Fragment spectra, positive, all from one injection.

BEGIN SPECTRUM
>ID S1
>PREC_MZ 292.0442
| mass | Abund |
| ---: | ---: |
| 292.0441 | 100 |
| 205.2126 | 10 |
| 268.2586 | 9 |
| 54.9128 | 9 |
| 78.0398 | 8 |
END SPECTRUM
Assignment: The ion is C9H11KN5O4+. This ion alone may not settle the call. Energy setting: 30.

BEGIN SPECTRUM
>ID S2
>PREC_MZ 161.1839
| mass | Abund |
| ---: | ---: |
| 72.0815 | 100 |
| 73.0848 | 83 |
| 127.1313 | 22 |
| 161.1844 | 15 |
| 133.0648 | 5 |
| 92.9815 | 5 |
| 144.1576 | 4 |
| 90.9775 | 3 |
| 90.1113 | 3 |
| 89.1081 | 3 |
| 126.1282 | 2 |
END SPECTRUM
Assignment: Tentative composition C8H22N3+. What was isolated is the M+1 isotope of that ion. Energy setting: 30.

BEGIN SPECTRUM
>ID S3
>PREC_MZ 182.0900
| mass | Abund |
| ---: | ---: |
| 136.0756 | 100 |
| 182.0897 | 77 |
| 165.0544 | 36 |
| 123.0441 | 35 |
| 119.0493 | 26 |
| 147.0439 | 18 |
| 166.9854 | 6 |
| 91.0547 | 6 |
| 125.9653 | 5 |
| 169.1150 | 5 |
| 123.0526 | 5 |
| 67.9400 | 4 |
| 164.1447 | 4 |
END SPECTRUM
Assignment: No annotation. Energy setting: 30.

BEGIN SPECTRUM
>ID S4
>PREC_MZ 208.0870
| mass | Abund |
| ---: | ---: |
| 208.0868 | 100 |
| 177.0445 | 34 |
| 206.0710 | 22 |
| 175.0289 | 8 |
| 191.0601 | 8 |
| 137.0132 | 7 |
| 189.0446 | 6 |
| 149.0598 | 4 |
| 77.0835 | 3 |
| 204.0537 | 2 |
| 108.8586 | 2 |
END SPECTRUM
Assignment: Losses from the precursor: NH3 to 191.0601, CH5N to 177.0445. Energy setting: 30.

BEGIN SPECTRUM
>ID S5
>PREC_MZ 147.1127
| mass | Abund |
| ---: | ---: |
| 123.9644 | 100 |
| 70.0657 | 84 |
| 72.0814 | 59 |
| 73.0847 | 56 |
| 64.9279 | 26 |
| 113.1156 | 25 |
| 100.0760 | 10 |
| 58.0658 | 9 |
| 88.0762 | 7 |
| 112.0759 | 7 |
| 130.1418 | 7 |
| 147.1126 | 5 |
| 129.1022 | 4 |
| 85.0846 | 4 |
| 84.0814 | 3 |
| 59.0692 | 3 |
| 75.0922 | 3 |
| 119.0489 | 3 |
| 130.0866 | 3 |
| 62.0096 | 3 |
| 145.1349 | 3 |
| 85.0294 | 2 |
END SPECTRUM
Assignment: Losses from the precursor: C2H5NO2 to 72.0814. Fragments: 112.0759 C6H10NO+, 100.0760 C5H10NO+, 88.0762 C4H10NO+, 72.0814 C4H10N+, 70.0657 C4H8N+, 58.0658 C3H8N+. The ion is C6H15N2O2+. Some main peaks are unassigned, so the spectrum may be mixed. Energy setting: 30.

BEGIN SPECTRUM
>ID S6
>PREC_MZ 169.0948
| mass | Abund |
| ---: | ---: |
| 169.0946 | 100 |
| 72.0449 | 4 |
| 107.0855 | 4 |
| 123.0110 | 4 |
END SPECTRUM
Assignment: The ion is C6H14N2NaO2+. This ion alone may not settle the call. Energy setting: 30.

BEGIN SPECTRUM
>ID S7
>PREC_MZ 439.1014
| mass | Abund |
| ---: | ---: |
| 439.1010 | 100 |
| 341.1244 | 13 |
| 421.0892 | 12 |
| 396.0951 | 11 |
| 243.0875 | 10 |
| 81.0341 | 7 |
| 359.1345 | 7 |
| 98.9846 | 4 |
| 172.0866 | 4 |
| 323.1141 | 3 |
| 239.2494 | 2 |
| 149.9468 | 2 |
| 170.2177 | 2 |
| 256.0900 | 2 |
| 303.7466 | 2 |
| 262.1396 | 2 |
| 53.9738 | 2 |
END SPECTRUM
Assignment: Losses from the precursor: H3PO4 to 341.1244. Peaks explained: 341.1244 C17H17N4O4+, 98.9846 H4O4P+, 81.0341 C5H5O+. C17H20N4O8P+; most likely C17H19N4O8P as [M+H]+. No structure assigned. Energy setting: 30.

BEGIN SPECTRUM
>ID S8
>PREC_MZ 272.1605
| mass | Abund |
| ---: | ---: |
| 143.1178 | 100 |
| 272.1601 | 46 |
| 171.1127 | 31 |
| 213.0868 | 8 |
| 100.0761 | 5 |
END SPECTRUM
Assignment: Losses from the precursor: C5H7NO3 to 143.1178. Assigned ions: 213.0868 C9H13N2O4+, 171.1127 C8H15N2O2+, 143.1178 C7H15N2O+. Tentative composition C12H22N3O4+. (p = 0.55). Energy setting: 30.

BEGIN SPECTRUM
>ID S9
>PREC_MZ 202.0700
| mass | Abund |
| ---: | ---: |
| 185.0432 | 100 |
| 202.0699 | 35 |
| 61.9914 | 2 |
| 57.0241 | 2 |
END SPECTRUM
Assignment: Losses from the precursor: NH3 to 185.0432. Tentative composition C7H9N5NaO+. (p = 0.51). Energy setting: 30.
Candidates for C7H9N5O [M+Na]+, with the chance of each: 7-deaza-7-aminomethyl-guanine, NCc1c[nH]c2[nH]c(N)nc(=O)c12 0.26 | something else 0.74

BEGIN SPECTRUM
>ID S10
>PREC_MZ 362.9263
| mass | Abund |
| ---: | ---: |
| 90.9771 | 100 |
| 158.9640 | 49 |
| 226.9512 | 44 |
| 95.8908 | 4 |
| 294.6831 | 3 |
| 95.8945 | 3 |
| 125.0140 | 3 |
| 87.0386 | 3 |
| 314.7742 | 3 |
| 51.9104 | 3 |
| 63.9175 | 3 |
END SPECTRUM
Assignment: Reads as inorganic or metal-containing ion. (p = 0.80). Energy setting: 30.

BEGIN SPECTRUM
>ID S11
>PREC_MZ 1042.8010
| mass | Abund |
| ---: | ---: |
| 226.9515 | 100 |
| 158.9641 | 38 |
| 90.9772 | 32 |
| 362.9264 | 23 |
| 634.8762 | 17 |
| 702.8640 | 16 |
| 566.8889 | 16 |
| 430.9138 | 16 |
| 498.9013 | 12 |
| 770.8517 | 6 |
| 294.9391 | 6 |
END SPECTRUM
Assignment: Likely salt cluster ion: C15H11O26F6Na14+. (p = 0.90). Energy setting: 30.

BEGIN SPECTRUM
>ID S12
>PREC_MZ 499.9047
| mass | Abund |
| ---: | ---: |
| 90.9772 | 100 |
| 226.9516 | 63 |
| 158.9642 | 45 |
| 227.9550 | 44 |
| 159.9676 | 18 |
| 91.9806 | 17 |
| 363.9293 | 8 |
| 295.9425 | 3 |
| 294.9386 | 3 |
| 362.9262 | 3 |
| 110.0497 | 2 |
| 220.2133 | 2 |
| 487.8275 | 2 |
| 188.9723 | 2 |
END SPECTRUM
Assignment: Reads as inorganic or metal-containing ion. (p = 0.80). Energy setting: 30.

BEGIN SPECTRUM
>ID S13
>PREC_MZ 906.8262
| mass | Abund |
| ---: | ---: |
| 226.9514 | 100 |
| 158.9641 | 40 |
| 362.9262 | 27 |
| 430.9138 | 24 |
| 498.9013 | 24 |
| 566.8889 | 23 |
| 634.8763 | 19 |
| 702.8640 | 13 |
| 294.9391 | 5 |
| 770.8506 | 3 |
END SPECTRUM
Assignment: Likely salt cluster ion: C13H13O26Na14+. (p = 0.90). Energy setting: 30.

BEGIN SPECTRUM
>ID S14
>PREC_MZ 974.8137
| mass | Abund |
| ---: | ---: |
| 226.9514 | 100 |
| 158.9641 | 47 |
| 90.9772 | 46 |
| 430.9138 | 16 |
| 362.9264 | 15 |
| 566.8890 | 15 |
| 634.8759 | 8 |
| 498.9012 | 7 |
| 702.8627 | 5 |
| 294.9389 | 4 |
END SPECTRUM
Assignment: Likely salt cluster ion: C14H10O24F6Na13+. (p = 0.88). Energy setting: 30.

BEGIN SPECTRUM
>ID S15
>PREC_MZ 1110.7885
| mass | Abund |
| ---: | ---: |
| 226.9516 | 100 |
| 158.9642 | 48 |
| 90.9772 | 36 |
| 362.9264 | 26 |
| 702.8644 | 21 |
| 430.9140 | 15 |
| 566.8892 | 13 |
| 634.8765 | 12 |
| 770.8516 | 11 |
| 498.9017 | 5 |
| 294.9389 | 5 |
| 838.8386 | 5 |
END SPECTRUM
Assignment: Likely salt cluster ion: C16H12O28F6Na15+. (p = 0.89). Energy setting: 30.

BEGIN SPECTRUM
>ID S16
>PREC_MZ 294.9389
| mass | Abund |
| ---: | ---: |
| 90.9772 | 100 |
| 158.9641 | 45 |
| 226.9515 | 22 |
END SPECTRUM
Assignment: Reads as inorganic or metal-containing ion. (p = 0.80). Energy setting: 30.
